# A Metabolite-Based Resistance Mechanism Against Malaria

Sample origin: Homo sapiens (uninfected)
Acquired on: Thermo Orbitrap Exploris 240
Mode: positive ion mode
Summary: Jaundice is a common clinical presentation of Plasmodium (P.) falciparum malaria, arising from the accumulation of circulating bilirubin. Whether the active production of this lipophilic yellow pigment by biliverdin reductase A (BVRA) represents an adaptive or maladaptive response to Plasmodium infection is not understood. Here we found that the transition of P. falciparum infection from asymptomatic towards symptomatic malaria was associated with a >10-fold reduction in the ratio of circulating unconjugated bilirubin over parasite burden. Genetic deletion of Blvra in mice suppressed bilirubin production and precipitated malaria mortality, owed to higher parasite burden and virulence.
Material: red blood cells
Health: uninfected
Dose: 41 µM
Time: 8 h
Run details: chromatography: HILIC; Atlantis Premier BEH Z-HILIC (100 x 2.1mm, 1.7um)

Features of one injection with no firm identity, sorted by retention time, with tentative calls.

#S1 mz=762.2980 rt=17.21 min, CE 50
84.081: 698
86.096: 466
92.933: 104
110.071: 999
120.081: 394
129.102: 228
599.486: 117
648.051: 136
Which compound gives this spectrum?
By mass alone: 129.102 C6H13N2O+, 120.081 C8H10N+, 110.071 C5H8N3+, 86.096 C5H12N+, 84.081 C5H10N+. The spectrum may be mixed.

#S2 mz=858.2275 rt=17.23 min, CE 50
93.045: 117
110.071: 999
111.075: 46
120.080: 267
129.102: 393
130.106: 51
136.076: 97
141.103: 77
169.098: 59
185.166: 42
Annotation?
By mass alone: 136.076 C8H10NO+, 129.102 C6H13N2O+, 120.080 C8H10N+, 110.071 C5H8N3+, 93.045 C5H5N2+. The spectrum may be mixed.

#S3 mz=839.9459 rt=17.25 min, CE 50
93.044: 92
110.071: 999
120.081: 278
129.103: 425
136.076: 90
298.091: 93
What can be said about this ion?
By mass alone: 129.103 C6H13N2O+, 120.081 C8H10N+, 110.071 C5H8N3+, 93.044 C5H5N2+. The spectrum may be mixed.

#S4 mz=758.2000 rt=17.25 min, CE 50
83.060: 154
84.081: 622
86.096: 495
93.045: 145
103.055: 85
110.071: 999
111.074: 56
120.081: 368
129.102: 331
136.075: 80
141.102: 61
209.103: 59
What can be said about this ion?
By mass alone: 141.102 C7H13N2O+, 136.075 C8H10NO+, 129.102 C6H13N2O+, 120.081 C8H10N+, 110.071 C5H8N3+, 93.045 C5H5N2+, 86.096 C5H12N+, 84.081 C5H10N+, 83.060 C4H7N2+. The spectrum may be mixed.

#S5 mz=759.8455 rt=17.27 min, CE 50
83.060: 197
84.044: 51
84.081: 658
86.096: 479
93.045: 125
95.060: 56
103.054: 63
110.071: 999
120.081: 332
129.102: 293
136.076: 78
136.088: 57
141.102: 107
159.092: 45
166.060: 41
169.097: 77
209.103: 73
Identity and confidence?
By mass alone: 169.097 C8H13N2O2+, 141.102 C7H13N2O+, 136.076 C8H10NO+, 129.102 C6H13N2O+, 120.081 C8H10N+, 110.071 C5H8N3+, 103.054 C8H7+, 95.060 C5H7N2+, 93.045 C5H5N2+, 86.096 C5H12N+, 84.081 C5H10N+, 84.044 C4H6NO+, 83.060 C4H7N2+. The spectrum may be mixed.

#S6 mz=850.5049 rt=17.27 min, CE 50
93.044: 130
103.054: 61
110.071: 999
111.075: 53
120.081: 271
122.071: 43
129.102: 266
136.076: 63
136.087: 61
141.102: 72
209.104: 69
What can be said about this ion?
By mass alone: 141.102 C7H13N2O+, 136.076 C8H10NO+, 129.102 C6H13N2O+, 120.081 C8H10N+, 110.071 C5H8N3+, 103.054 C8H7+, 93.044 C5H5N2+. The spectrum may be mixed.

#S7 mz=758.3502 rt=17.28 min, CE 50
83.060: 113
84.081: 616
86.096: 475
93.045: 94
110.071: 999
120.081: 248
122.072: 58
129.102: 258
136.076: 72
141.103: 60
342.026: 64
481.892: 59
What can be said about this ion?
By mass alone: 129.102 C6H13N2O+, 122.072 C6H8N3+, 120.081 C8H10N+, 110.071 C5H8N3+, 93.045 C5H5N2+, 86.096 C5H12N+, 84.081 C5H10N+, 83.060 C4H7N2+. The spectrum may be mixed.

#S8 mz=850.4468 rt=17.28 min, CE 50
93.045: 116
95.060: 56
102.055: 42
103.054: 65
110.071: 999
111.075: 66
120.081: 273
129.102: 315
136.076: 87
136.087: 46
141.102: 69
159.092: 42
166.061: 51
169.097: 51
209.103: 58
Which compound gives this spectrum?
By mass alone: 169.097 C8H13N2O2+, 141.102 C7H13N2O+, 136.076 C8H10NO+, 129.102 C6H13N2O+, 120.081 C8H10N+, 110.071 C5H8N3+, 103.054 C8H7+, 95.060 C5H7N2+, 93.045 C5H5N2+.

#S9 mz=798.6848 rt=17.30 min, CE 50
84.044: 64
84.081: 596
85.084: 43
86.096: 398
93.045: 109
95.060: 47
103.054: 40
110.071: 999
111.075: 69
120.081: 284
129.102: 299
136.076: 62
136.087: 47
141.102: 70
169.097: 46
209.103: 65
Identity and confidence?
By mass alone: 141.102 C7H13N2O+, 136.076 C8H10NO+, 129.102 C6H13N2O+, 120.081 C8H10N+, 110.071 C5H8N3+, 93.045 C5H5N2+, 86.096 C5H12N+, 84.081 C5H10N+, 84.044 C4H6NO+. The spectrum may be mixed.

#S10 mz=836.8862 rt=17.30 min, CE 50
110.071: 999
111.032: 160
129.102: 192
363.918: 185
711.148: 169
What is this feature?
By mass alone: 129.102 C6H13N2O+, 110.071 C5H8N3+. The spectrum may be mixed.

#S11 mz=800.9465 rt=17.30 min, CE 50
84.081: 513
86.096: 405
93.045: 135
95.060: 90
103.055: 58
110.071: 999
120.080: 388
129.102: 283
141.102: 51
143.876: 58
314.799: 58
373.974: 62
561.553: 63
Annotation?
By mass alone: 141.102 C7H13N2O+, 129.102 C6H13N2O+, 120.080 C8H10N+, 110.071 C5H8N3+, 95.060 C5H7N2+, 93.045 C5H5N2+, 86.096 C5H12N+, 84.081 C5H10N+. The spectrum may be mixed.

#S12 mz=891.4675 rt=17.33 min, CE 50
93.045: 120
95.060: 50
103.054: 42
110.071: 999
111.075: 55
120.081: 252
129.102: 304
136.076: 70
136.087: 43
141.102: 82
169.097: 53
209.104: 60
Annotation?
By mass alone: 169.097 C8H13N2O2+, 141.102 C7H13N2O+, 136.076 C8H10NO+, 129.102 C6H13N2O+, 120.081 C8H10N+, 110.071 C5H8N3+, 93.045 C5H5N2+. The spectrum may be mixed.

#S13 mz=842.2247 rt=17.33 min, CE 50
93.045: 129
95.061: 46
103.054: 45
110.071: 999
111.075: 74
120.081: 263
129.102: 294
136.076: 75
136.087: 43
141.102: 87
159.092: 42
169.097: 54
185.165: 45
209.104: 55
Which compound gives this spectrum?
By mass alone: 169.097 C8H13N2O2+, 141.102 C7H13N2O+, 136.076 C8H10NO+, 129.102 C6H13N2O+, 120.081 C8H10N+, 110.071 C5H8N3+, 93.045 C5H5N2+. The spectrum may be mixed.

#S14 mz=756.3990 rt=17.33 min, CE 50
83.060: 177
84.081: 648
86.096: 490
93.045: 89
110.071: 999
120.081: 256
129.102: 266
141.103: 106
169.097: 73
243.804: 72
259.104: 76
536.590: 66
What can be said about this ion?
By mass alone: 169.097 C8H13N2O2+, 129.102 C6H13N2O+, 120.081 C8H10N+, 110.071 C5H8N3+, 93.045 C5H5N2+, 86.096 C5H12N+, 84.081 C5H10N+, 83.060 C4H7N2+. The spectrum may be mixed.

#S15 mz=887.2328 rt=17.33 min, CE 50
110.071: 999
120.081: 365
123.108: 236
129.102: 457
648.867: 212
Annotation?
By mass alone: 129.102 C6H13N2O+, 120.081 C8H10N+, 110.071 C5H8N3+. The spectrum may be mixed.

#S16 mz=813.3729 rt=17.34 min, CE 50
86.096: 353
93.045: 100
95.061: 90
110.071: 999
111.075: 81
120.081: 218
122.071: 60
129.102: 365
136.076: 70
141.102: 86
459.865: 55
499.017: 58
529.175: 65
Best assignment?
By mass alone: 141.102 C7H13N2O+, 136.076 C8H10NO+, 129.102 C6H13N2O+, 122.071 C6H8N3+, 120.081 C8H10N+, 110.071 C5H8N3+, 93.045 C5H5N2+, 86.096 C5H12N+. The spectrum may be mixed.

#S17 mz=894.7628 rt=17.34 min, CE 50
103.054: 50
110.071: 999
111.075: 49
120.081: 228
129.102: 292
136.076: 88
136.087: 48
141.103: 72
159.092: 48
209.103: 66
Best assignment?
By mass alone: 136.076 C8H10NO+, 129.102 C6H13N2O+, 120.081 C8H10N+, 110.071 C5H8N3+.

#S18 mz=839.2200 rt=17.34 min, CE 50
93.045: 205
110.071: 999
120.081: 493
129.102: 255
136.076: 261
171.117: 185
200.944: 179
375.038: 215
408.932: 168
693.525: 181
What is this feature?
By mass alone: 171.117 C13H15+, 136.076 C8H10NO+, 129.102 C6H13N2O+, 120.081 C8H10N+, 110.071 C5H8N3+, 93.045 C5H5N2+. The spectrum may be mixed.

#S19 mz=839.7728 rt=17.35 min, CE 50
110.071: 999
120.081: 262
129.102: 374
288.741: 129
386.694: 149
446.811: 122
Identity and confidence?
By mass alone: 129.102 C6H13N2O+, 110.071 C5H8N3+. The spectrum may be mixed.
